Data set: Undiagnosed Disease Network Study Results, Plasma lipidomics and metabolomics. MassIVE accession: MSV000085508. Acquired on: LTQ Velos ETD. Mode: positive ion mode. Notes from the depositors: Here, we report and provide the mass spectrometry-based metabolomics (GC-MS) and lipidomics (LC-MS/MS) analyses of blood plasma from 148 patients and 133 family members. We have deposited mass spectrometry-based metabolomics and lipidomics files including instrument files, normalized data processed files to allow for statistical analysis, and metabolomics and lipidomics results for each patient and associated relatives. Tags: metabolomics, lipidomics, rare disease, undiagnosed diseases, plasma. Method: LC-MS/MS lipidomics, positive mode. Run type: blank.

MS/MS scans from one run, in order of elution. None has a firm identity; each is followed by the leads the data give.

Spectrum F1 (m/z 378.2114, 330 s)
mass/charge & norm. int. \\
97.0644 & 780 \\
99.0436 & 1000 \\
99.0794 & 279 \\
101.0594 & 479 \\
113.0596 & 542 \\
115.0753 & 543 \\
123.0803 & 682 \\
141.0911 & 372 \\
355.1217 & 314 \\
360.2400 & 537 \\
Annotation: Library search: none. Candidate ion formulas, none certain: C17H32NO8+, score 0.33.

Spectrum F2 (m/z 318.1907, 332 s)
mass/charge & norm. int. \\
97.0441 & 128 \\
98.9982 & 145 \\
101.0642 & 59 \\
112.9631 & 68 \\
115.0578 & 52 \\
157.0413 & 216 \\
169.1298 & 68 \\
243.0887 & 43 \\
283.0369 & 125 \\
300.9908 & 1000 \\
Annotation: The ion is C15H28NO6+. This scan alone may not settle the call. Some main peaks are unassigned, so the spectrum may be mixed.

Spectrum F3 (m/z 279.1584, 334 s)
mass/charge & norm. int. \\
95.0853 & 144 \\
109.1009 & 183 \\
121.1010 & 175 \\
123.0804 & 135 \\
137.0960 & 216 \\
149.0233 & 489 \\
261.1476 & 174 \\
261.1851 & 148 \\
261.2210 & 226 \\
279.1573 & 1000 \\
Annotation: Ion C16H23O4+, likely [M+H]+ of C16H22O4; structure open. Confidence 0.84.
Structure candidates for C16H22O4 [M+H]+, most likely first: Dibutyl phthalate, CCCCOC(=O)c1ccccc1C(=O)OCCCC (16%); Octyl hydrogen phthalate, CCCCCCCCOC(=O)c1ccccc1C(=O)O (4%); Diisobutyl phthalate, CC(C)COC(=O)c1ccccc1C(=O)OCC(C)C (3%); bis(prop-1-ynyl) decanedioate, CC#COC(=O)CCCCCCCCC(=O)OC#CC (3%); not listed (74%)
Peak assignments: 95.0853: C7H11+; 109.1009: C8H13+; 121.1010: C9H13+; 123.0804: C8H11O+; 137.0960: C9H13O+; 149.0233: C8H5O3+; 261.1476: C16H21O3+ (loss of H2O); 279.1573: C16H23O4+ precursor

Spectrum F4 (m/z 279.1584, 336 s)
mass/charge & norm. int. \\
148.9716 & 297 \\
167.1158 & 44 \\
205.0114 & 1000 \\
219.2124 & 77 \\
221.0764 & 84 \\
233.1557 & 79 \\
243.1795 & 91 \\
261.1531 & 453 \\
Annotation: Tentative composition C16H23O4+. Some main peaks are unassigned, so the spectrum may be mixed.

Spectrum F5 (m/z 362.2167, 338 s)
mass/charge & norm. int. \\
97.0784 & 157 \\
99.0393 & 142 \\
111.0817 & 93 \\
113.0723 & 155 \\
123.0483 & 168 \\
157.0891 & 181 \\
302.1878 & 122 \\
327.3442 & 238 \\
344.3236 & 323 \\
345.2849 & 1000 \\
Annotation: The ion is C17H32NO7+. This scan alone may not settle the call. Some main peaks are unassigned, so the spectrum may be mixed.

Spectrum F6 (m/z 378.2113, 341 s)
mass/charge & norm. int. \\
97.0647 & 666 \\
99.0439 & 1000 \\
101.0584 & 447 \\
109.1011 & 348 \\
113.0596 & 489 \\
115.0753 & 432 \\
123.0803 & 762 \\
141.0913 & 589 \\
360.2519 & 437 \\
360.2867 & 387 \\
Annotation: Tentative composition C17H32NO8+. This spectrum alone may not be enough to confirm it. Confidence 0.54.
Peak assignments: 97.0647: C6H9O+; 99.0439: C5H7O2+; 109.1011: C8H13+; 113.0596: C6H9O2+; 115.0753: C6H11O2+; 123.0803: C8H11O+; 141.0913: C8H13O2+

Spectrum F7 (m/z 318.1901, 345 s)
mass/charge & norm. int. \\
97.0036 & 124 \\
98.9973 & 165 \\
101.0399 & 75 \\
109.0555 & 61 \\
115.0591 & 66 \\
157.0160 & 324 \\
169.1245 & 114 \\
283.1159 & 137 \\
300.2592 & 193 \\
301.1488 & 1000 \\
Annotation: The ion is C15H28NO6+. This scan alone may not settle the call. Some main peaks are unassigned, so the spectrum may be mixed.

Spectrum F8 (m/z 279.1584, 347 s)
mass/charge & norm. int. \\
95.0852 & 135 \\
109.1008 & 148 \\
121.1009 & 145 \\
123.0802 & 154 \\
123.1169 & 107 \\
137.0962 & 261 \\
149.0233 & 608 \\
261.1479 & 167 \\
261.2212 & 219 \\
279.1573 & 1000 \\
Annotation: Ion C16H23O4+, likely [M+H]+ of C16H22O4; structure open. This scan alone may not settle the call. Confidence 0.76.
Structure candidates for C16H22O4 [M+H]+, most likely first: Dibutyl phthalate, CCCCOC(=O)c1ccccc1C(=O)OCCCC (13%); Octyl hydrogen phthalate, CCCCCCCCOC(=O)c1ccccc1C(=O)O (5%); Diisobutyl phthalate, CC(C)COC(=O)c1ccccc1C(=O)OCC(C)C (4%); MEHP, CCCCC(CC)COC(=O)c1ccccc1C(=O)O (3%); not listed (75%)
Peak assignments: 95.0852: C7H11+; 109.1008: C8H13+; 121.1009: C9H13+; 123.0802: C8H11O+; 123.1169: C9H15+; 137.0962: C9H13O+; 149.0233: C8H5O3+; 261.1479: C16H21O3+ (loss of H2O); 279.1573: C16H23O4+ precursor
